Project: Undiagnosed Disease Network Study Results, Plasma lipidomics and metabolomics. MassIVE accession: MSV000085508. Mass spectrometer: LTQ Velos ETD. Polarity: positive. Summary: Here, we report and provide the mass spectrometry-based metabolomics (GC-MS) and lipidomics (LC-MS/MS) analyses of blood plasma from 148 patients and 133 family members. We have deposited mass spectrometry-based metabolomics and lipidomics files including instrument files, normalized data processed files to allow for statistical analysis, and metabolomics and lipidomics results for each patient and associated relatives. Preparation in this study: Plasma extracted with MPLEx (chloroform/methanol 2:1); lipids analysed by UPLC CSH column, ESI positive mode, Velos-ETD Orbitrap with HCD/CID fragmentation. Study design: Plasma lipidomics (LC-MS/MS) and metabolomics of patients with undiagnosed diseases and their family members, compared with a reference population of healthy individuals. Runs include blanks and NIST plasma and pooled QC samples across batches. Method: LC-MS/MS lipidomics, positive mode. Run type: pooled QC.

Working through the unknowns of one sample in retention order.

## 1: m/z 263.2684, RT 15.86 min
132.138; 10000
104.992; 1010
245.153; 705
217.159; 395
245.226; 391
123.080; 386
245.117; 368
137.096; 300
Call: Ion formula probably C14H35N2O2+. (p = 0.74).
Annotated peaks: m/z 132.138 C7H18NO+

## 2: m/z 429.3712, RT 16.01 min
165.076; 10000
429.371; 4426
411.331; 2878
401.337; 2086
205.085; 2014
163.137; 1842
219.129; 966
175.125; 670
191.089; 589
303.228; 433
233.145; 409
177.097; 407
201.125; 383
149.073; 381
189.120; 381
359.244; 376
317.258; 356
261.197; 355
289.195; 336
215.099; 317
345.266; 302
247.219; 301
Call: Composition C29H49O2+; not identified further. This scan alone may not settle the call. Some main peaks are unassigned, so the spectrum may be mixed.

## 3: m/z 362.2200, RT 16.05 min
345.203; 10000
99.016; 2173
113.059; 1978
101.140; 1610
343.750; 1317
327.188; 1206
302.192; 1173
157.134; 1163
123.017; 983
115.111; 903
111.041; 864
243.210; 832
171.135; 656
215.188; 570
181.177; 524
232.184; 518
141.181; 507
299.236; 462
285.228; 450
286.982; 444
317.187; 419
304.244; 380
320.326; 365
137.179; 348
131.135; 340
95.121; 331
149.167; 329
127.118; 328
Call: Small ions: 157.134 C8H17N2O+, 113.059 C6H9O2+. Formula: undetermined. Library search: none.

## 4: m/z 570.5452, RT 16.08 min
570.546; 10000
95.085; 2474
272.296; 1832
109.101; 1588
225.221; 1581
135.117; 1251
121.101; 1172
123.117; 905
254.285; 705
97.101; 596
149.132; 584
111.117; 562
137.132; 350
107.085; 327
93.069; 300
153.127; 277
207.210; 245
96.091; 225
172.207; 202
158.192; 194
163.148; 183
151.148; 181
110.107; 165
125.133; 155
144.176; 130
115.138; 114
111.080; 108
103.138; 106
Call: Small ions: 163.148 C12H19+, 153.127 C10H17O+, 151.148 C11H19+, 149.132 C11H17+, 137.132 C10H17+, 135.117 C10H15+, 125.133 C9H17+, 123.117 C9H15+, 121.101 C9H13+, 111.117 C8H15+, 109.101 C8H13+, 107.085 C8H11+, 97.101 C7H13+, 95.085 C7H11+, 93.069 C7H9+. Formula: undetermined. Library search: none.

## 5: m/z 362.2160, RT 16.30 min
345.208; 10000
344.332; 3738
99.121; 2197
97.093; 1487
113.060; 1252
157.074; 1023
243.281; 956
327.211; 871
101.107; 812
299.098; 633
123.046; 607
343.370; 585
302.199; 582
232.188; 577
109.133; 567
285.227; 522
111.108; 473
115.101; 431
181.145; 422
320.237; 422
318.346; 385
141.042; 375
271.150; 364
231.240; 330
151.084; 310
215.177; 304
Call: Composition C17H32NO7+; not identified further. This scan alone may not settle the call.

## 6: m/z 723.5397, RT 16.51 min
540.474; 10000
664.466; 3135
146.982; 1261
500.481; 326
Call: A weak lead: SM 34:2;O2, C39H77N2O6P, [M+Na]+. (p = 0.54).
Annotated peaks: m/z 664.466 C36H68NNaO6P+ loss of C3H9N; m/z 146.982 C2H5NaO4P+

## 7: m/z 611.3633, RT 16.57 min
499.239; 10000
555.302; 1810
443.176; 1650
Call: Ion formula probably C40H52O3P+. Class: Benzene and substituted derivatives. (p = 0.66).
Structure candidates for C40H51O3P [M+H]+, most likely first: CC(C)(C)c1ccc(OP(Oc2ccc(-c3ccccc3)cc2)Oc2ccc(C(C)(C)C)cc2C(C)(C)C)c(C(C)(C)C)c1 (in silico), p=0.10; other, p=0.90
Annotated peaks: m/z 555.302 C36H44O3P+ loss of C4H8; m/z 499.239 C32H36O3P+; m/z 443.176 C28H28O3P+

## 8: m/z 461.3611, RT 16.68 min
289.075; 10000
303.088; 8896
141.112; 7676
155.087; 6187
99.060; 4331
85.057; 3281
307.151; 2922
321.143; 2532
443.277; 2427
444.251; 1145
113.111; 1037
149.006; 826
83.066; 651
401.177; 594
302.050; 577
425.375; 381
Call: Composition C29H49O4+; not identified further. This scan alone may not settle the call. Some main peaks are unassigned, so the spectrum may be mixed.

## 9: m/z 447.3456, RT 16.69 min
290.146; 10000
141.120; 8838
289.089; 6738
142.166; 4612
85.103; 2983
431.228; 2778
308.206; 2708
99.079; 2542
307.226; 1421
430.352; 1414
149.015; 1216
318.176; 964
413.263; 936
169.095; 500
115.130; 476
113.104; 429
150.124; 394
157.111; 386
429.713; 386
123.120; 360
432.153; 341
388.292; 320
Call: Ion formula probably C28H47O4+. Some main peaks are unassigned, so the spectrum may be mixed.

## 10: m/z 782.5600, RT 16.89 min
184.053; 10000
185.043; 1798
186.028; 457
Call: Ion formula probably C44H79NO8P+. What was isolated is the M+2 isotope of that ion. (p = 0.56)

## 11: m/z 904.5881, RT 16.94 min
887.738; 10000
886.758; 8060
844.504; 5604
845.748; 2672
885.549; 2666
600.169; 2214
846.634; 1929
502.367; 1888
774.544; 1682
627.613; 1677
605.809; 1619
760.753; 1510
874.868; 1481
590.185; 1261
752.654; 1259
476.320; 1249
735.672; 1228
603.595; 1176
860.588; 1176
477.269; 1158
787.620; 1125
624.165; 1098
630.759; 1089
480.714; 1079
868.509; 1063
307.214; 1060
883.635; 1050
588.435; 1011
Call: Ion formula probably C47H87NO13P+.

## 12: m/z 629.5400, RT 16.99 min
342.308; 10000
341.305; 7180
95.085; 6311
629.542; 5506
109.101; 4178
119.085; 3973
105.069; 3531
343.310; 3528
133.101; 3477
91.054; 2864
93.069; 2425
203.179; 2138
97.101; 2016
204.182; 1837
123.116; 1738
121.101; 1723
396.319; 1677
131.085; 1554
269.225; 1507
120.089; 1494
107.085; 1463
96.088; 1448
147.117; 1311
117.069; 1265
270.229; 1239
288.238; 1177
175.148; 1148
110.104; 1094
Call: Ion formula probably C41H71O4+. What was isolated is the M+2 isotope of that ion. (p = 0.72)

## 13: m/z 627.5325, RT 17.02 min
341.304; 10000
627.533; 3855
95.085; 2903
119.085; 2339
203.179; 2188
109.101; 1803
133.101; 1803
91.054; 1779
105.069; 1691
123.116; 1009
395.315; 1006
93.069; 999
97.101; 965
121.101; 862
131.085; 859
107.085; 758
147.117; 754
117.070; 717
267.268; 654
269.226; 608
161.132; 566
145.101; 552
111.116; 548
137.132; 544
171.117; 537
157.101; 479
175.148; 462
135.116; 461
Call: Ion formula probably C41H71O4+.
Annotated peaks: m/z 627.533 C41H71O4+ precursor; m/z 395.315 C24H43O4+; m/z 341.304 C21H41O3+; m/z 269.226 C20H29+; m/z 267.268 C18H35O+; m/z 203.179 C15H23+; m/z 175.148 C13H19+; m/z 171.117 C13H15+; m/z 161.132 C12H17+; m/z 157.101 C12H13+; m/z 147.117 C11H15+; m/z 145.101 C11H13+; m/z 137.132 C10H17+; m/z 135.116 C10H15+; m/z 133.101 C10H13+; m/z 131.085 C10H11+; m/z 123.116 C9H15+; m/z 121.101 C9H13+; m/z 119.085 C9H11+; m/z 117.070 C9H9+; m/z 111.116 C8H15+; m/z 109.101 C8H13+; m/z 107.085 C8H11+; m/z 105.069 C8H9+; m/z 97.101 C7H13+; m/z 95.085 C7H11+; m/z 93.069 C7H9+; m/z 91.054 C7H7+

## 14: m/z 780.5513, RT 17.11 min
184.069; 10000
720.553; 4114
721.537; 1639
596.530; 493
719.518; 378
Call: Ion formula probably C44H79NO8P+.

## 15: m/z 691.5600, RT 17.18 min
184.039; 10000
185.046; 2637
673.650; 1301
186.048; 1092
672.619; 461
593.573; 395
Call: Likely inorganic or metal-containing ion. This scan alone may not settle the call. (p = 0.77)

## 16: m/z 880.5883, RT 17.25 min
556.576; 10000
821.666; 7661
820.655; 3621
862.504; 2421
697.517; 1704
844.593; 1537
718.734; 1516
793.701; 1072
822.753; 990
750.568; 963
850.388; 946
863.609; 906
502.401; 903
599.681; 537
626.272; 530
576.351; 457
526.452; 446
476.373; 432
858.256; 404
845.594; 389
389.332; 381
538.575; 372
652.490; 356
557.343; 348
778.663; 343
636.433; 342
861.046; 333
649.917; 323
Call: Ion formula probably C45H87NO13P+. This scan alone may not settle the call.

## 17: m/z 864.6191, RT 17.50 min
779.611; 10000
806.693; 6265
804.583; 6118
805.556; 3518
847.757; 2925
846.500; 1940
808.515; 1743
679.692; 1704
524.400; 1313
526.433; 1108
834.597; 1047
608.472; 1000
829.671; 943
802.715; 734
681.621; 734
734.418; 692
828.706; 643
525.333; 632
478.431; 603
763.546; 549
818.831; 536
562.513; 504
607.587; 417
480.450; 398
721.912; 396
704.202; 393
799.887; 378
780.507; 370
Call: Ion formula probably C46H90NO11S+. This scan alone may not settle the call.

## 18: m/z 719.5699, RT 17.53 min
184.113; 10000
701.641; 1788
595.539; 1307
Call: A weak lead: SM 34:1;O3, C39H79N2O7P, [M+H]+. This scan alone may not settle the call. (p = 0.56).
Annotated peaks: m/z 595.539 C36H71N2O4+

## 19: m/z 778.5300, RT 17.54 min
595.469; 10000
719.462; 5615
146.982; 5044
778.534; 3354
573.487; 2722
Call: Ion formula probably C42H78NNaO8P+. Class: Glycerophospholipids. (p = 0.51).
Annotated peaks: m/z 778.534 C42H78NNaO8P+ precursor; m/z 719.462 C39H69NaO8P+ loss of C3H9N; m/z 573.487 C37H65O4+; m/z 146.982 C2H5NaO4P+
